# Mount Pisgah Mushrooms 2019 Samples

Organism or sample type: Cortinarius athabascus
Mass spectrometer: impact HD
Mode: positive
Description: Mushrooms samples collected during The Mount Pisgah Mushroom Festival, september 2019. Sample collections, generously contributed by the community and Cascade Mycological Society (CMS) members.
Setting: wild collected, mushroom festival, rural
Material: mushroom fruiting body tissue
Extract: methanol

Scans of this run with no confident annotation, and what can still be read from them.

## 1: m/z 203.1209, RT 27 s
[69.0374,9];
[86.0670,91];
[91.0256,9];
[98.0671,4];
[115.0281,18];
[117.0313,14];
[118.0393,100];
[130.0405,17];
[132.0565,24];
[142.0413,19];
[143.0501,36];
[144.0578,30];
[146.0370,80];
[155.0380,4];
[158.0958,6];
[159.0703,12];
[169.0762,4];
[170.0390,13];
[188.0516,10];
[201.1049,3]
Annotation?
No formula scored well. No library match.

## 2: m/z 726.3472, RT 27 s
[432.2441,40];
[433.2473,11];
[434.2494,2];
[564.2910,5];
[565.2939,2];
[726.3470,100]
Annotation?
Mass differences fit C6H10O5 to 564.2910. Tentative formulas, best first: C37H53NNaO12+, score 0.17. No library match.

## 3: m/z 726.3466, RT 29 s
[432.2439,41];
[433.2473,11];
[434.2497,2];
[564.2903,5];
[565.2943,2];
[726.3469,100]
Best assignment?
Mass differences fit C6H10O5 to 564.2903. Tentative formulas, best first: C34H52N3O14+, score 0.18; C37H53NNaO12+, score 0.13. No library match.

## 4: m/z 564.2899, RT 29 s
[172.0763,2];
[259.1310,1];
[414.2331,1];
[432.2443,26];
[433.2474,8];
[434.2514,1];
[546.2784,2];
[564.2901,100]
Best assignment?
Mass differences fit C5H8O4 to 432.2443. Tentative formulas, best first: C32H42N3O4S+, score 0.28; C26H43N3NaO9+, score 0.17. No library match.

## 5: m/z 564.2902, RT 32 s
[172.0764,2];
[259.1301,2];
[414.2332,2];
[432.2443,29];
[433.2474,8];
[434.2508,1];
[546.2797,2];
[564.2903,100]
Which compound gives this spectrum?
Tentative formulas, best first: C26H43N3NaO9+, score 0.27; C32H42N3O4S+, score 0.15. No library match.

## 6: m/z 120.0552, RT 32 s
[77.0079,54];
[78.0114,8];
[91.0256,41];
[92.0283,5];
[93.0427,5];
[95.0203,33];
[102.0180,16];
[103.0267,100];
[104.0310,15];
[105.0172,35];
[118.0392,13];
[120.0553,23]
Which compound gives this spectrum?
Small ions: 118.0392 C6H4N3+. No formula scored well. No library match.

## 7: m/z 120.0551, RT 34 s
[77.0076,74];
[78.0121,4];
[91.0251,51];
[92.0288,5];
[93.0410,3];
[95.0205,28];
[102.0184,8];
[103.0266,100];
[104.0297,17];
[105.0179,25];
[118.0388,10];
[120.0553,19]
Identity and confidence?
No formula scored well. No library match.

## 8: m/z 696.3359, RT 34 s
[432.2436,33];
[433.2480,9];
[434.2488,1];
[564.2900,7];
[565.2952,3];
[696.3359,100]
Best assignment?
Mass differences fit C5H8O4 to 564.2900. Tentative formulas, best first: C45H46NO6+, score 0.17. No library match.

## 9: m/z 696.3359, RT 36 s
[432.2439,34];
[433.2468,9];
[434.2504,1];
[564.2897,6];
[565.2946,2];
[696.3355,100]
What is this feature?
Mass differences fit C5H8O4 to 564.2897. Tentative formulas, best first: C38H50NO11+, score 0.14; C36H51NNaO11+, score 0.12. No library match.

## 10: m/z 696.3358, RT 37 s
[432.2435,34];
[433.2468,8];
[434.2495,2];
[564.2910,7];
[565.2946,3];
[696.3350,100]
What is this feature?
Mass differences fit C5H8O4 to 564.2910. Tentative formulas, best first: C31H55NO14P+, score 0.12. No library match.

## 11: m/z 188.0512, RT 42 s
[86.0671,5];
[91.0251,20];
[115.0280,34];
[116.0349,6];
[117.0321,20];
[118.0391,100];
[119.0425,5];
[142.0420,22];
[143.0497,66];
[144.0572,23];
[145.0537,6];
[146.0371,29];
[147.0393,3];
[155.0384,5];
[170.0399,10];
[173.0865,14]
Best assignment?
Mass differences fit H2O to 170.0399. No formula scored well. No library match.

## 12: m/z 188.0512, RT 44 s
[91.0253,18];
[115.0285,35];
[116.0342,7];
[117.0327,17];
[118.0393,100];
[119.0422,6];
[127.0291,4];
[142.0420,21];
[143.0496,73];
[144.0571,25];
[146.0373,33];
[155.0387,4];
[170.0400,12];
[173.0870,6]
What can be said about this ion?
Mass differences fit H2O to 170.0400. No formula scored well. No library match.

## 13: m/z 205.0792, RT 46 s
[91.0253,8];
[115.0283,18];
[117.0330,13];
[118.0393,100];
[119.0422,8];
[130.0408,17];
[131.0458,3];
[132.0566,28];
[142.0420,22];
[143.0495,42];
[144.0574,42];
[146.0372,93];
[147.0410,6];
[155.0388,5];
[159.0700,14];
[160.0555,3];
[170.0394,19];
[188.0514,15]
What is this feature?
Mass differences fit NH3 to 188.0514. No formula scored well. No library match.

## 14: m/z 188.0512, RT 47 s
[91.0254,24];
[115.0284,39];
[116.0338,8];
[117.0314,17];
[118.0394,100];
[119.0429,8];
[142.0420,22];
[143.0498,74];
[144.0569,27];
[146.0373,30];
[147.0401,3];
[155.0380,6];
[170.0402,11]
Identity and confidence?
Mass differences fit H2O to 170.0402. No formula scored well. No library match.

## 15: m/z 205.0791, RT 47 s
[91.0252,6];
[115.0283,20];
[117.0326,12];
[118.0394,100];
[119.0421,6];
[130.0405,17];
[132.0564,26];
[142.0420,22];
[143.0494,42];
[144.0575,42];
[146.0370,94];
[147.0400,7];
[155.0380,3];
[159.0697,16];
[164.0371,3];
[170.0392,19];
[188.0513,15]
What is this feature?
Mass differences fit NH3 to 188.0513. No formula scored well. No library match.

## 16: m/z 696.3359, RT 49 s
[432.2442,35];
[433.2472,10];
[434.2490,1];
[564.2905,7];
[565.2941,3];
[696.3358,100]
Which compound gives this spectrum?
Mass differences fit C5H8O4 to 564.2905. Tentative formulas, best first: C45H46NO6+, score 0.38; C38H50NO11+, score 0.23. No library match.

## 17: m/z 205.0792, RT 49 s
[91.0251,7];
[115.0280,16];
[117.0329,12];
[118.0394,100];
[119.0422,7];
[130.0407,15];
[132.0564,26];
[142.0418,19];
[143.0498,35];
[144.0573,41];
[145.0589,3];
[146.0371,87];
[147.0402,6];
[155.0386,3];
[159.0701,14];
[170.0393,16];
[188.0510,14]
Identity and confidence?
Mass differences fit NH3 to 188.0510. No formula scored well. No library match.

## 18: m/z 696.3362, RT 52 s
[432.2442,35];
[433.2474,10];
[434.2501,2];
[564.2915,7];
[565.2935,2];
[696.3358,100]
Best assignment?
Mass differences fit C5H8O4 to 564.2915. Tentative formulas, best first: C36H51NNaO11+, score 0.15. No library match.

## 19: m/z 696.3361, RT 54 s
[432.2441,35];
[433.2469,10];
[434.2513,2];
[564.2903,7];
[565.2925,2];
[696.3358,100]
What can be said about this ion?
Mass differences fit C5H8O4 to 564.2903. Tentative formulas, best first: C31H55NO14P+, score 0.52; C38H50NO11+, score 0.14; C36H51NNaO11+, score 0.13. The first would be C31H54NO14P as [M+H]+. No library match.

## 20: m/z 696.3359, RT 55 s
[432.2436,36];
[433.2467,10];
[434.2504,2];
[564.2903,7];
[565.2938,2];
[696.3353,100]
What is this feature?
Mass differences fit C5H8O4 to 564.2903. Tentative formulas, best first: C31H55NO14P+, score 0.54; C38H50NO11+, score 0.14; C36H51NNaO11+, score 0.12. The first would be C31H54NO14P as [M+H]+. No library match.

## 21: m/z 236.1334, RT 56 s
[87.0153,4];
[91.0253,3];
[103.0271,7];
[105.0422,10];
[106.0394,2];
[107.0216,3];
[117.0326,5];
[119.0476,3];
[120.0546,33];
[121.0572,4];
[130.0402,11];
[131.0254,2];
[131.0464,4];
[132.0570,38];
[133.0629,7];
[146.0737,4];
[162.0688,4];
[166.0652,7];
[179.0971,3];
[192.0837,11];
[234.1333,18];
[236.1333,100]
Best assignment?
No formula scored well. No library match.

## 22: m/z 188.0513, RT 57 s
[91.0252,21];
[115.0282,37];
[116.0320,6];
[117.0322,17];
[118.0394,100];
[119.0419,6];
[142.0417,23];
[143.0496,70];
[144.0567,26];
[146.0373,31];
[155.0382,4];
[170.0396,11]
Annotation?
Mass differences fit H2O to 170.0396. No formula scored well. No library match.
